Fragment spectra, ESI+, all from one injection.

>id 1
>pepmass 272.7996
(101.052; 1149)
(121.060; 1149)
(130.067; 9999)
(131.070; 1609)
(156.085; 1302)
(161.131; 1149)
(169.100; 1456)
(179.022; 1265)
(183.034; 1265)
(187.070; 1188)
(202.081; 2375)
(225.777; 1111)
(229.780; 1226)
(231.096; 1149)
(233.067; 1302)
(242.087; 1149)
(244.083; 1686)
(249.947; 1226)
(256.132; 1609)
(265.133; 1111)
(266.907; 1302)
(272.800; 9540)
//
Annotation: Not annotated. RT 3.0 min.

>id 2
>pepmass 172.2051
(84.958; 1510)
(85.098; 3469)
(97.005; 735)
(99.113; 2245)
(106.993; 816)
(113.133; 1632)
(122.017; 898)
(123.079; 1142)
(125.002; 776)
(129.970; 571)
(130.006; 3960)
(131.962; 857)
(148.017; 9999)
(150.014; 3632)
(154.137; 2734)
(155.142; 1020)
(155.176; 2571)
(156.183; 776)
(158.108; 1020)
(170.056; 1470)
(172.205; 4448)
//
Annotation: Tentative composition C11H26N+. This scan alone may not settle the call. Much of the strong signal is not assigned to this ion. RT 3.4 min.

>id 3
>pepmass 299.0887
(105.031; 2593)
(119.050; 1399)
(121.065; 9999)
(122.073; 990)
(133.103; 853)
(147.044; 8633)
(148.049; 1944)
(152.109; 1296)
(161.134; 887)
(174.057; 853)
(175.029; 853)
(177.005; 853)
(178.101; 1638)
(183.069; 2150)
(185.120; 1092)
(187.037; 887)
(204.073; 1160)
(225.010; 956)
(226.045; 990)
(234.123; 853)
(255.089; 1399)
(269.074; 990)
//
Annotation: Tentative composition C15H16NaO5+. Confidence 0.83. RT 3.5 min.
Peak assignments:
- 187.037: C9H8NaO3+
- 147.044: C9H7O2+
- 121.065: C8H9O+
- 105.031: C5H6NaO+

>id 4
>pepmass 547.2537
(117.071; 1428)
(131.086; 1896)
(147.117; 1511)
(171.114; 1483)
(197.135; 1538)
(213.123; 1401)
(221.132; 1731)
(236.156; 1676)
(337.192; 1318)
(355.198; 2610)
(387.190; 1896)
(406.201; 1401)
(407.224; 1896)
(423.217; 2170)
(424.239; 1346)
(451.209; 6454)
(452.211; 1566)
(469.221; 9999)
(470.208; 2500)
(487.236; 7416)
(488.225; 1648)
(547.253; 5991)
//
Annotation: Tentative composition C29H39O10+. This scan alone may not settle the call. RT 3.8 min.

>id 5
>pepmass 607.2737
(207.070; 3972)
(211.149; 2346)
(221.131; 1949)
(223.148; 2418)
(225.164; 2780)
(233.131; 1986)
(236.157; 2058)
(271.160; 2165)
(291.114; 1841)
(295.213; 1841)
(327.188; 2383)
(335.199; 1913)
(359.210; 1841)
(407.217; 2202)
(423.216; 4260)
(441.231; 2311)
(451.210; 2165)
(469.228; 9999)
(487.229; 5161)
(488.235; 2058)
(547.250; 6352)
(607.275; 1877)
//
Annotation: Tentative composition C31H43O12+. This scan alone may not settle the call. RT 3.8 min.

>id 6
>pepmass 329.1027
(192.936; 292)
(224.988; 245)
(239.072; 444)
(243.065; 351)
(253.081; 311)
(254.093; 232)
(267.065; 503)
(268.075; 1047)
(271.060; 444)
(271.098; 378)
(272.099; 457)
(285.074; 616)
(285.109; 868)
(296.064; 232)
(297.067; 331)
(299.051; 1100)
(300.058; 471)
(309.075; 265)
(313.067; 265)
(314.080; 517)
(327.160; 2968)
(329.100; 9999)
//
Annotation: The ion is C18H17O6+. This scan alone may not settle the call. RT 4.1 min.

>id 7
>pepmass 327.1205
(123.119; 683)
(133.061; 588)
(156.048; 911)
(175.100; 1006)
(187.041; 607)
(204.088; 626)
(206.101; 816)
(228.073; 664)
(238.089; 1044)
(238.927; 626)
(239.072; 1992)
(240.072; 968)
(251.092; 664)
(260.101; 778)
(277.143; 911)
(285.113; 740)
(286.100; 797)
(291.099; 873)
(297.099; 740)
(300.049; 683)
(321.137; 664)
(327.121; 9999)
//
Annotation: Tentative composition C17H20NaO5+. RT 4.3 min.

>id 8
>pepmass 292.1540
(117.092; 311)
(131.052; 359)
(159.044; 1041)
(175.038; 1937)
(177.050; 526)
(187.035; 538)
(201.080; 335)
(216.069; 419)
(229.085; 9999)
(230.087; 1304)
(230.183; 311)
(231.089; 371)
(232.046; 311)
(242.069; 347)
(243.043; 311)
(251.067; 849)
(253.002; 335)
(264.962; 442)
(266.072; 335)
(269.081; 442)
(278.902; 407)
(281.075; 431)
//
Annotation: Tentative composition C16H22NO4+. Another ion of the same compound would help confirm this. RT 4.5 min.

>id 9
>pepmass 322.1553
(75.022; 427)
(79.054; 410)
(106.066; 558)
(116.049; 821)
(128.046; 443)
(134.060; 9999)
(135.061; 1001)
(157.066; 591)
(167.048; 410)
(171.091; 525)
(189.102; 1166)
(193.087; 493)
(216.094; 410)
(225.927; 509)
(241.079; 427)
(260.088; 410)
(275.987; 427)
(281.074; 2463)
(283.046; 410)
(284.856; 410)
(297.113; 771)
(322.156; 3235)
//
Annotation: Tentative composition C19H20N3O2+. Confidence 0.60. RT 4.7 min.
Peak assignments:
- 322.156: precursor
- 189.102: C11H13N2O+
- 171.091: C11H11N2+
- 134.060: C8H8NO+
- 128.046: C4H6N3O2+
- 116.049: C8H6N+
- 106.066: C7H8N+
- 79.054: C6H7+

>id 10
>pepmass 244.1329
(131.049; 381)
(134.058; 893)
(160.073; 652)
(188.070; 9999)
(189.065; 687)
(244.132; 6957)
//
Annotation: Tentative composition C15H18NO2+. This scan alone may not settle the call. Confidence 0.80. RT 4.9 min.
Peak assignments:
- 244.132: precursor
- 188.070: C11H10NO2+

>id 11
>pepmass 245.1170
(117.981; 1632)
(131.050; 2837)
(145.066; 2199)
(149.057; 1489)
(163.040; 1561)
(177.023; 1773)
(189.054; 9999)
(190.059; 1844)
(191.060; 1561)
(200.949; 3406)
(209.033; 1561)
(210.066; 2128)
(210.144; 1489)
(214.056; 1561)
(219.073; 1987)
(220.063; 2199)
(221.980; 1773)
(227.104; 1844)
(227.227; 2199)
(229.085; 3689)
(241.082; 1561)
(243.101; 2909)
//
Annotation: Neutral losses: C4H8 to 189.054. RT 5.0 min.

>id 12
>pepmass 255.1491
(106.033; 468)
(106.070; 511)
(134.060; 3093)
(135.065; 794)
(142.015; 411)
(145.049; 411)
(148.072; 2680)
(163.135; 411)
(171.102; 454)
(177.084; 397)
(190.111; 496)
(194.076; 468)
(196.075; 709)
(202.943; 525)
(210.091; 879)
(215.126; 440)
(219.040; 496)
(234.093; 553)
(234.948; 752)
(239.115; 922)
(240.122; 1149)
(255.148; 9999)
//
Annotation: Likely formula C16H18N2O ([M+H]+, ion C16H19N2O+). RT 5.1 min.

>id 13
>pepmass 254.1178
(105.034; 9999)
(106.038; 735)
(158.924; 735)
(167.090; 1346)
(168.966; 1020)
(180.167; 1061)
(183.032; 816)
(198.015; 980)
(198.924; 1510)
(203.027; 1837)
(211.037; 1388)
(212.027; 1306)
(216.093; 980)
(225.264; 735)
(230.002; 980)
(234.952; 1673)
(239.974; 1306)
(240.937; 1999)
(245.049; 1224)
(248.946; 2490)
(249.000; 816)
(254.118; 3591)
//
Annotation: The ion is C16H16NO2+. This scan alone may not settle the call. Much of the strong signal is not assigned to this ion. RT 5.3 min.

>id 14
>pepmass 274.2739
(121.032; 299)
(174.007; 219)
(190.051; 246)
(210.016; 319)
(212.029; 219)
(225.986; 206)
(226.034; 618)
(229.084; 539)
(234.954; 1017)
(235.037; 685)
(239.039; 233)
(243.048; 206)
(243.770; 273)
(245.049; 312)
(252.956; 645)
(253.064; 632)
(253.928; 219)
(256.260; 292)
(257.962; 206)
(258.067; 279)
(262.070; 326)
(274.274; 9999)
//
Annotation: Tentative composition C16H36NO2+. RT 5.4 min.

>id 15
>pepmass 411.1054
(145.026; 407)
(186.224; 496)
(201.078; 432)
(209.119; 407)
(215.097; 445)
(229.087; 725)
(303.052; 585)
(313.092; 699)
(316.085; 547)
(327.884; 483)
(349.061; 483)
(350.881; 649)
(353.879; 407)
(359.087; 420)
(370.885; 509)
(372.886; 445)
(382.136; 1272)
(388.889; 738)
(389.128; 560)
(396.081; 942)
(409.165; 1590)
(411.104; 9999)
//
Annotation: Tentative composition C20H20NaO8+. This scan alone may not settle the call. RT 5.4 min.

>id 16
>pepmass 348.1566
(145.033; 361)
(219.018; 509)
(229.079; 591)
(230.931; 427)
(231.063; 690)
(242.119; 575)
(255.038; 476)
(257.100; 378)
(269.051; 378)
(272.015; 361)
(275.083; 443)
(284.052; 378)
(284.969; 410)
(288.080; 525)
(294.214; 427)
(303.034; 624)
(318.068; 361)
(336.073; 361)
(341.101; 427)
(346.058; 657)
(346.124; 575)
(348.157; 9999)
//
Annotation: The ion is C20H23NNaO3+. Another ion of the same compound would help confirm this. RT 5.4 min.

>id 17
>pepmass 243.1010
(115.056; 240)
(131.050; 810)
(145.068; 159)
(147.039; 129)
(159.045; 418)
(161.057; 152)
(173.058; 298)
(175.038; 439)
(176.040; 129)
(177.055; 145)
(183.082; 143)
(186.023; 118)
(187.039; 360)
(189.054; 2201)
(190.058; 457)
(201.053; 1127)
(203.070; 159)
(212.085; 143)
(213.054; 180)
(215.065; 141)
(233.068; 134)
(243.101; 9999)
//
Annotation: The ion is C15H15O3+. This scan alone may not settle the call. Confidence 0.97. RT 5.4 min.
Candidates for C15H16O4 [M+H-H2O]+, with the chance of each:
- Auraptenol, C=C(C)C(O)Cc1c(OC)ccc2ccc(=O)oc12: 0.17
- something else: 0.83
Peak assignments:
- 243.101: precursor
- 213.054: C13H9O3+
- 203.070: C12H11O3+
- 189.054: C11H9O3+
- 187.039: C11H7O3+
- 177.055: C10H9O3+
- 131.050: C9H7O+

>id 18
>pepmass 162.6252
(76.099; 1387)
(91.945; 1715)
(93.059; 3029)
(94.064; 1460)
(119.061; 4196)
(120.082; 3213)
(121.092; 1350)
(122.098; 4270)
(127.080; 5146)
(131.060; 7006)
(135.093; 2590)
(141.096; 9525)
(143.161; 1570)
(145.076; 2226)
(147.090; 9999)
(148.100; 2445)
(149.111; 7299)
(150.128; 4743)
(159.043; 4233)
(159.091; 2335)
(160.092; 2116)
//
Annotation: Unknown. RT 5.7 min.

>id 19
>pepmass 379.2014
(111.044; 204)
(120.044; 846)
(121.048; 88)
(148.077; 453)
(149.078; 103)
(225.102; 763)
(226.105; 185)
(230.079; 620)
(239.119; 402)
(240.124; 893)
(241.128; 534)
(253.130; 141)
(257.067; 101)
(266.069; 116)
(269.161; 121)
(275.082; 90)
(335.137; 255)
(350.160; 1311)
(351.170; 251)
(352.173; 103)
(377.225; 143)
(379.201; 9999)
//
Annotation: Neutral losses: C2H4 to 351.170. Low-mass fragments fit 111.044 C6H7O2+. RT 5.7 min.

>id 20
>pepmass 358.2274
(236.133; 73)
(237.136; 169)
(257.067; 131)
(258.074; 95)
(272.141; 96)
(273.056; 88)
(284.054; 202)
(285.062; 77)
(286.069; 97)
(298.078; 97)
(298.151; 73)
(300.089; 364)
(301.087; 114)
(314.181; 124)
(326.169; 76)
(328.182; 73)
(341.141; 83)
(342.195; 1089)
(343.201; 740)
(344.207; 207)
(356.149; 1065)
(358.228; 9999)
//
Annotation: Tentative composition C24H28N3+. This scan alone may not settle the call. RT 5.8 min.

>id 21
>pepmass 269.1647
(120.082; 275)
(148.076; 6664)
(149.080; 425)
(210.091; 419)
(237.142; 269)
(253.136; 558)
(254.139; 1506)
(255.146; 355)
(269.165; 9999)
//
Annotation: [M+H]+ of C17H20N2O; best candidate, uncertain: Michler`s ketone, CN(C)c1ccc(C(=O)c2ccc(N(C)C)cc2)cc1. Class: Benzene and substituted derivatives. This scan alone may not settle the call. Confidence 0.54. RT 6.0 min.
Candidates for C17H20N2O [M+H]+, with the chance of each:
- Michler`s ketone, CN(C)c1ccc(C(=O)c2ccc(N(C)C)cc2)cc1: 0.54
- 1,3-diethyldiphenylurea, CCN(C(=O)N(CC)c1ccccc1)c1ccccc1: 0.03
- something else: 0.43
Peak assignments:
- 269.165: precursor
- 210.091: C14H12NO+
- 148.076: C9H10NO+
- 120.082: C8H10N+

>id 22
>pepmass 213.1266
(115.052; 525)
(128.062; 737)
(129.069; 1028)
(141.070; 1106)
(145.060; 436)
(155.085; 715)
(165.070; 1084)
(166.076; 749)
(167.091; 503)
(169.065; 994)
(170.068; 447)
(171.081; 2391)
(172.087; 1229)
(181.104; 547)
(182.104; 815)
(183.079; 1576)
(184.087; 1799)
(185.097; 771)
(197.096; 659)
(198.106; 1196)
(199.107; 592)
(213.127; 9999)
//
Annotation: The ion is C15H17O+. This scan alone may not settle the call. RT 6.0 min.

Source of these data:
Organism: Citrus sinensis
Acquired on: maXis 4G
Study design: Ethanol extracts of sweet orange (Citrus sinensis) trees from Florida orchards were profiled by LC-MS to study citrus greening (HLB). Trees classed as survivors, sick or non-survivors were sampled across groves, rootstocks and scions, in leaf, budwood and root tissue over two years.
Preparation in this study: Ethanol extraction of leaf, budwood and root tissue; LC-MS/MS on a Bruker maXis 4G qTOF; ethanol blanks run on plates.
Material: Budwood
Genotype: rootstock Sour Orange
Strain: Parson Brown scion
Disease rating: 1
Extract: ethanol
Setting: orchard grove
Health: Non-Survivor
Dataset: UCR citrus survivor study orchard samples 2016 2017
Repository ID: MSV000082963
